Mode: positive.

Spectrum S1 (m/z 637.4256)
116.069:35[C5H10NO2+] 169.134:84[C9H17N2O+] 183.148:15[C10H19N2O+] 185.165:32[C10H21N2O+] 197.128:100 211.144:31 213.123:28 213.159:57[C11H21N2O2+] 215.139:16 229.154:85 310.213:53 312.192:87 313.195:16 409.281:23[C21H37N4O4+] 423.299:14 425.276:30[C21H37N4O5+] 560.933:15 637.427:21[precursor]
Annotation: C32H57N6O7+; most likely C32H56N6O7 as [M+H]+. No structure assigned. Estimated probability 0.82. Retention 5.8 min.

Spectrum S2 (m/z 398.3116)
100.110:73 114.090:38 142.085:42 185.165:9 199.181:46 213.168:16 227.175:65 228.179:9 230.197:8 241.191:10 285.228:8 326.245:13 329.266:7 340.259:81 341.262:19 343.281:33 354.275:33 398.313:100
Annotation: Fragments with one fitting formula: 100.110 C6H14N+. Retention 5.8 min.

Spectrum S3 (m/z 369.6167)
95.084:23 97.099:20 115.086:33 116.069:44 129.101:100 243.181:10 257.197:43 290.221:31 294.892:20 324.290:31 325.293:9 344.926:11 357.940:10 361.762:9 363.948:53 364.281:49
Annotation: Fragments with one fitting formula: 116.069 C5H10NO2+, 115.086 C5H11N2O+, 97.099 C7H13+. Retention 6.1 min.

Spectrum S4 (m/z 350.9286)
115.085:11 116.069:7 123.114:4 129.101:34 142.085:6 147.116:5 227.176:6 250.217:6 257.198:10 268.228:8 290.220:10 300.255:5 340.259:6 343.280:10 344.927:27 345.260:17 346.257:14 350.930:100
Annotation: Fragments with one fitting formula: 116.069 C5H10NO2+, 115.085 C5H11N2O+. Retention 6.1 min.

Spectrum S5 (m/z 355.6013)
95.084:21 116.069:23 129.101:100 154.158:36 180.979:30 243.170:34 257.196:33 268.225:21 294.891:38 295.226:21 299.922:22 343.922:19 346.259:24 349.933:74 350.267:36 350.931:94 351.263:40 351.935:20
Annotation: Fragments with one fitting formula: 154.158 C10H20N+, 116.069 C5H10NO2+. Retention 6.0 min.

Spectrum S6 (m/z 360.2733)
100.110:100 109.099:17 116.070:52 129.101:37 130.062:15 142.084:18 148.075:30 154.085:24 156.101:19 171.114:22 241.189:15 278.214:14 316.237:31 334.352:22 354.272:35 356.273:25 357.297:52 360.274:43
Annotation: Fragments with one fitting formula: 116.070 C5H10NO2+, 100.110 C6H14N+. Retention 5.9 min.

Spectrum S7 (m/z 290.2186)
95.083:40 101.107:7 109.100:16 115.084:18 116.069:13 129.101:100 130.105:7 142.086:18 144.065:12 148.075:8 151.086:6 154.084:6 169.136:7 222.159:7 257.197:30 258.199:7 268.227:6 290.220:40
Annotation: Fragments with one fitting formula: 115.084 C5H11N2O+, 101.107 C5H13N2+. Candidate ion formulas, none certain: C17H28N3O+ 0.11. Retention 6.1 min.

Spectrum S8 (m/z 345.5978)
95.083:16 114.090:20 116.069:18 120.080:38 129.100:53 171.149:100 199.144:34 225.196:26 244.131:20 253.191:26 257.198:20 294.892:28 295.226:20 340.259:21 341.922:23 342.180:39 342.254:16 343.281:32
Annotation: Fragments with one fitting formula: 116.069 C5H10NO2+. Retention 6.0 min.

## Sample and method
Organism or sample type: Xenorhabdus
MS platform: impact
Study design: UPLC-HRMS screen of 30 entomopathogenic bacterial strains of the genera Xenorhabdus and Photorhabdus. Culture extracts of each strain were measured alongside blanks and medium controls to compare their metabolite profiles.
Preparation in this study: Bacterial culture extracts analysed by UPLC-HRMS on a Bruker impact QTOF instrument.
Project: Xenorhabdus Photorhabdus GoetheUni
Tags: Xenorhabdus, Photorhabus
